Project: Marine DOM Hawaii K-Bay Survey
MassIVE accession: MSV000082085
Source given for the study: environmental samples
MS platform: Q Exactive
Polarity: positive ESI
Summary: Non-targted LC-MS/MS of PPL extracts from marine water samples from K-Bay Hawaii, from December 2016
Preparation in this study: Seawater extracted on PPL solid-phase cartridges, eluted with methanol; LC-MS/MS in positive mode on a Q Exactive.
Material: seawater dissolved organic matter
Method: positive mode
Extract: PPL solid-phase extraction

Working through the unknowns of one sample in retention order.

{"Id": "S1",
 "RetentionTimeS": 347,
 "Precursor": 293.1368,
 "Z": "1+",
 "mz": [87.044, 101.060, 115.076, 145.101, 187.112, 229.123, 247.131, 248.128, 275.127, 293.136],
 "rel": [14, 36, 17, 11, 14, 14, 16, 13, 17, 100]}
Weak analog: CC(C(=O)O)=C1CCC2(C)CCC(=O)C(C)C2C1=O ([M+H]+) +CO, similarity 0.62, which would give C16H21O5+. Formula candidates: C16H21O5+, score 0.88. The first would be C16H20O5 as [M+H]+. Under C16H21O5+: main product ions: 275.127 C16H19O4+, 247.131 C15H19O3+, 229.123 C15H17O2+, 187.112 C13H15O+, 145.101 C11H13+, 115.076 C6H11O2+, 101.060 C5H9O2+, 87.044 C4H7O2+. Neutral losses: H2O to 275.127, CH2O2 to 247.131, CH2O2 + H2O to 229.123.

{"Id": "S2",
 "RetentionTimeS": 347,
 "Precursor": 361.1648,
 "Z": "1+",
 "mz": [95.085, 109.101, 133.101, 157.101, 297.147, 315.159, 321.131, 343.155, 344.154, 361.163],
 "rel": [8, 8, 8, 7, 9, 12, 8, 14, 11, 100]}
Ion C20H25O6+, likely [M+H]+ of C20H24O6; structure open. (p = 0.84).
Peak formulas, by exact mass: 361.163: C20H25O6+ (precursor); 343.155: C20H23O5+; 315.159: C19H23O4+; 297.147: C19H21O3+; 157.101: C12H13+; 133.101: C10H13+; 109.101: C8H13+; 95.085: C7H11+

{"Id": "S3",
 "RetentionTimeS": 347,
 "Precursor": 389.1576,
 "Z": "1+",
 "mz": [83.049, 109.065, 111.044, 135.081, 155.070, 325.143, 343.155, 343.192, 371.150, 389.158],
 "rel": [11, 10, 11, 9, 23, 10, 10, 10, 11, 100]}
[M+Na]+ of C19H26O7; best candidate, uncertain: Diacetoxyscirpenol, CC(=O)OCC12CCC(C)=CC1OC1C(O)C(OC(C)=O)C2(C)C12CO2. This scan alone may not settle the call. (p = 0.53).
Peak formulas, by exact mass: 389.158: C19H26NaO7+ (precursor); 325.143: C18H22NaO4+; 155.070: C8H11O3+; 135.081: C9H11O+; 111.044: C6H7O2+; 109.065: C7H9O+; 83.049: C5H7O+
Possible structures for C19H26O7 [M+Na]+ (probability): Diacetoxyscirpenol, CC(=O)OCC12CCC(C)=CC1OC1C(O)C(OC(C)=O)C2(C)C12CO2: 0.53; CC(=O)OCC12CCC(C)=CC1OC1C3(O)OC(C)OC3C2(C)C12CO2: 0.03; not listed: 0.44
